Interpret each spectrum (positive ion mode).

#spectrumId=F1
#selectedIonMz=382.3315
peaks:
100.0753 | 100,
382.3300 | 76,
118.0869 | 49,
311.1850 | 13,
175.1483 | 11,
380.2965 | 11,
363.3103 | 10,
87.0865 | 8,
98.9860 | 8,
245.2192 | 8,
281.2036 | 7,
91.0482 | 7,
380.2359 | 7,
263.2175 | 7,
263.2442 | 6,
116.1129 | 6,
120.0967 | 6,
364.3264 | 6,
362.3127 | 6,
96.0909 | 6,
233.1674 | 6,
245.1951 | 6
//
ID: Ion C23H44NO3+, likely [M+H]+ of C23H43NO3; structure open. RT = 7.1 min.
Peak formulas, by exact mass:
m/z 100.0753 C5H10NO+
m/z 118.0869 C5H12NO2+
m/z 175.1483 C13H19+
m/z 382.3300 C23H44NO3+ precursor

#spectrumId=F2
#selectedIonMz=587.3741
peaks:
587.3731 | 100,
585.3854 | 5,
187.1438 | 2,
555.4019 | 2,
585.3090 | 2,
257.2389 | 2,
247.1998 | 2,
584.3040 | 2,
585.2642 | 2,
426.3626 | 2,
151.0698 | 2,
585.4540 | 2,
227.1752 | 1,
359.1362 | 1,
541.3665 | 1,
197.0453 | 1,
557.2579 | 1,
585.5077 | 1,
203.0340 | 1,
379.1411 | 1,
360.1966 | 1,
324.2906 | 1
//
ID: Mass differences fit CH2O2 to 541.3665. RT = 7.4 min

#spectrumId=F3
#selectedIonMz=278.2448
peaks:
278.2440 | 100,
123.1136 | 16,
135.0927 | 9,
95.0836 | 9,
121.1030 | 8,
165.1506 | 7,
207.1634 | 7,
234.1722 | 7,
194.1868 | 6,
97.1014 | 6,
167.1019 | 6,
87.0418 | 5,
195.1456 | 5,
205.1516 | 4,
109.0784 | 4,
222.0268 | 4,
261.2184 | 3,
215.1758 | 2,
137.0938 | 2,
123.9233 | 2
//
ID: Mass differences fit NH3 to 261.2184. Low-mass fragments fit 97.1014 C7H13+. RT = 7.1 min

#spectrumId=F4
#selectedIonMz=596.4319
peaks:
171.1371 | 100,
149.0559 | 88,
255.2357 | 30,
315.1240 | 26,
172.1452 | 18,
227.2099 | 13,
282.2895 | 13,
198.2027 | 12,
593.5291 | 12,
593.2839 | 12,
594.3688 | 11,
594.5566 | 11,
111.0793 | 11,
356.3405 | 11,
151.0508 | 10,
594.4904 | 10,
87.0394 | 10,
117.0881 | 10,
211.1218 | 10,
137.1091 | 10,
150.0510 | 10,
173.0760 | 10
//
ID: Best ion formula, uncertain: C30H62NO10+. A better scan would help confirm this. RT = 7.3 min

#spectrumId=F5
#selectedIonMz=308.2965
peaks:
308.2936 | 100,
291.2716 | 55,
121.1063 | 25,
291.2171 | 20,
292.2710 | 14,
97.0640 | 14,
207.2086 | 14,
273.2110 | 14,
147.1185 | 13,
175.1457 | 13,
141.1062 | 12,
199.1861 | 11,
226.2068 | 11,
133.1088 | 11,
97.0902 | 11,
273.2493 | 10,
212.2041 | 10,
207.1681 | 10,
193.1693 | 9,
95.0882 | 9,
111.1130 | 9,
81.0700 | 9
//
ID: Mass differences fit NH3 to 291.2716. RT = 7.4 min

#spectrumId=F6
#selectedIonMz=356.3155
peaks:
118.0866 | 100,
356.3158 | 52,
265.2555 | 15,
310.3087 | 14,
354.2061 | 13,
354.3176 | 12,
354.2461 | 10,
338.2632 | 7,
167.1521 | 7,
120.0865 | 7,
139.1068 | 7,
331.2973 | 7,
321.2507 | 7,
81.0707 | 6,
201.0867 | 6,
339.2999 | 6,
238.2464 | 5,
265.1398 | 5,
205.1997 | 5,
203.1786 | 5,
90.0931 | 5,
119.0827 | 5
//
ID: Tentatively N-Palmitoyl valine, CCCCCCCCCCCCCCCC(=O)NC(C(=O)O)C(C)C or a related isomer (C21H41NO3, [M+H]+). Likely class: Carboxylic acids and derivatives. RT = 7.3 min.
Peak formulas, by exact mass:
m/z 81.0707 C6H9+
m/z 90.0931 C4H12NO+
m/z 118.0866 C5H12NO2+
m/z 265.2555 C18H33O+ (loss of C3H9NO2)
m/z 310.3087 C20H40NO+ (loss of CH2O2)
m/z 356.3158 C21H42NO3+ precursor

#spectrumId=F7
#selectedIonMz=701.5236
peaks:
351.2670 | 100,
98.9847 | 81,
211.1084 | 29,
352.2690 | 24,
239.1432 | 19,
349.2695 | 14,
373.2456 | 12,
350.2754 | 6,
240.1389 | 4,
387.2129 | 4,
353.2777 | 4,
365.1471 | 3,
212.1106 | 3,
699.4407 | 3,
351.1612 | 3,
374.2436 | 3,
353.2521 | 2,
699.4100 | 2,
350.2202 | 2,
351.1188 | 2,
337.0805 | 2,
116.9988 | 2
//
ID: Best ion formula, uncertain: C36H79O8P2+. Likely class: Organic phosphoric acids and derivatives. RT = 7.1 min.
Peak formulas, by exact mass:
m/z 98.9847 H4O4P+
m/z 211.1084 C8H20O4P+
m/z 349.2695 C22H37O3+

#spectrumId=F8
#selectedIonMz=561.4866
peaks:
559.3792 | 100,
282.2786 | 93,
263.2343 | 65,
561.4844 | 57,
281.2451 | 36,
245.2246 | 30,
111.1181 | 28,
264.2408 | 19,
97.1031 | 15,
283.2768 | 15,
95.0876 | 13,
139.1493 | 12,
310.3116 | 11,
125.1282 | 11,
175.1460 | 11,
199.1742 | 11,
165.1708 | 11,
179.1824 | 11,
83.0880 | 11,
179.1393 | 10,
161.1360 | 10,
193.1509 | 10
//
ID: Best ion formula, uncertain: C36H65O4+. RT = 7.3 min

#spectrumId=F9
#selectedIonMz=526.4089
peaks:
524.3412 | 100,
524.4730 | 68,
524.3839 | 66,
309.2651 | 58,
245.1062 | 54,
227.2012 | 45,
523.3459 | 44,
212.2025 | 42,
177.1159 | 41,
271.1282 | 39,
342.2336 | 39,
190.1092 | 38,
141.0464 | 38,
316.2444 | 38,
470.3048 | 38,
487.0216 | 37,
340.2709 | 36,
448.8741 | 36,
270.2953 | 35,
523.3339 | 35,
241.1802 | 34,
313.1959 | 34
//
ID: Best ion formula, uncertain: C30H56NO6+. A better scan would help confirm this. RT = 7.4 min

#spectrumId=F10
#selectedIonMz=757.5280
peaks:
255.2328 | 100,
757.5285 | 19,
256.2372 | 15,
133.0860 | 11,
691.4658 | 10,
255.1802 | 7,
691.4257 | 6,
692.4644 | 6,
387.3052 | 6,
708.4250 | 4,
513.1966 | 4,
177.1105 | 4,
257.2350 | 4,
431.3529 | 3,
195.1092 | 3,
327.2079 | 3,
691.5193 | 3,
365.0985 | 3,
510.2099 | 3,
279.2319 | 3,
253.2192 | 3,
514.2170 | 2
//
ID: Best ion formula, uncertain: C38H77O14+. RT = 6.9 min.
Possible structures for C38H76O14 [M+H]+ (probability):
CCCCCCCCCCCCCC(=O)OCCOCCOCCOCCOCCOCCOCCOCCOCCOCCOCCOCCO, p=0.10
something else, p=0.90
Peak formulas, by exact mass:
m/z 133.0860 C6H13O3+
m/z 255.2328 C16H31O2+
m/z 387.3052 C29H39+
m/z 691.4658 C36H67O12+ (loss of C2H10O2)
m/z 757.5285 C38H77O14+ precursor

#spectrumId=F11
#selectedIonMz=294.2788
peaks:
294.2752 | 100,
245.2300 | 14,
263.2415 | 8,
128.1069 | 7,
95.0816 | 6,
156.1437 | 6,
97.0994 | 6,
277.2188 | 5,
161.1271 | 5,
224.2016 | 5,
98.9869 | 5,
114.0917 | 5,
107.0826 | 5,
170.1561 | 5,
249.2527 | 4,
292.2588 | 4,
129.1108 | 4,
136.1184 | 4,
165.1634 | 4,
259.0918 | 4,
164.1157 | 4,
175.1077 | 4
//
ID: Low-mass fragments fit 97.0994 C7H13+. RT = 7.1 min

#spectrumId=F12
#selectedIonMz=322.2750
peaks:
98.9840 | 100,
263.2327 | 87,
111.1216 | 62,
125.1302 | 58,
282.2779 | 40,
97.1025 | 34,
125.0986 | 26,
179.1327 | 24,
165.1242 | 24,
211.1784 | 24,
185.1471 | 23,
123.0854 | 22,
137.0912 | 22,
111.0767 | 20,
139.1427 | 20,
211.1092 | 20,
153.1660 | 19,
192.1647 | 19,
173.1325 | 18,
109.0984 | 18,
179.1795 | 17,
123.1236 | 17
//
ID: Low-mass fragments fit 97.1025 C7H13+. RT = 7.3 min

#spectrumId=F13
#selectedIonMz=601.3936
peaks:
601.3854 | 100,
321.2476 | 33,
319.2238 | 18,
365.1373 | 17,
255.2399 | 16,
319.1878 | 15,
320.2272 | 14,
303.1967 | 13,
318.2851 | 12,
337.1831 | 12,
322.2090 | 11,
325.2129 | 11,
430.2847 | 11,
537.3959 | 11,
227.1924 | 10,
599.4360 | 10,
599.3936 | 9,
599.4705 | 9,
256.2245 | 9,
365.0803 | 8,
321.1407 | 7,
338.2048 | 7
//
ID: Best ion formula, uncertain: C30H58NaO10+. This ion alone may not settle the call. RT = 7.3 min

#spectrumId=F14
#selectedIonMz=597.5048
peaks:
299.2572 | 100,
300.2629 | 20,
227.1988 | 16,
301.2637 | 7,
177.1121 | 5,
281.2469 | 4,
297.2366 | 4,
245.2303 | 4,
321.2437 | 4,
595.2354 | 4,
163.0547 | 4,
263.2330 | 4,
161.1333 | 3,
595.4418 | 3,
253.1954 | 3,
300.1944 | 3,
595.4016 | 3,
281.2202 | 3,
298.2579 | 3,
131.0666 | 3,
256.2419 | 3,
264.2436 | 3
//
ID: Best ion formula, uncertain: C36H69O6+. This ion alone may not settle the call. RT = 6.7 min.
Peak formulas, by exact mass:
m/z 227.1988 C14H27O2+
m/z 281.2469 C18H33O2+
m/z 299.2572 C18H35O3+

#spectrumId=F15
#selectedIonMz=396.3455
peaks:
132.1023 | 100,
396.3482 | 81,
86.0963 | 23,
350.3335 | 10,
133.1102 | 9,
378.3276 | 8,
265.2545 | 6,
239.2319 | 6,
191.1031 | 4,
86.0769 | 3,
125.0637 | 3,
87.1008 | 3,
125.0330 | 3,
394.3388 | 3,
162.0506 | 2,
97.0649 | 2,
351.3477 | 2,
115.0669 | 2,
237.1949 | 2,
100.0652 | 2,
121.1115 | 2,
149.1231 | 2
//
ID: Ion C24H46NO3+, likely [M+H]+ of C24H45NO3; structure open. A better scan would help confirm this. RT = 7.7 min.
Peak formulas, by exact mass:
m/z 86.0963 C5H12N+
m/z 132.1023 C6H14NO2+
m/z 265.2545 C18H33O+ (loss of C6H13NO2)
m/z 396.3482 C24H46NO3+ precursor

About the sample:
Source given for the study: environmental samples
Mass spectrometer: maXis
Sample: treatment: cadaver decomposition; method: reverse phase C18, positive ESI, maXis II; setting: temperate forest facility; material: soil swab near human cadaver
Title: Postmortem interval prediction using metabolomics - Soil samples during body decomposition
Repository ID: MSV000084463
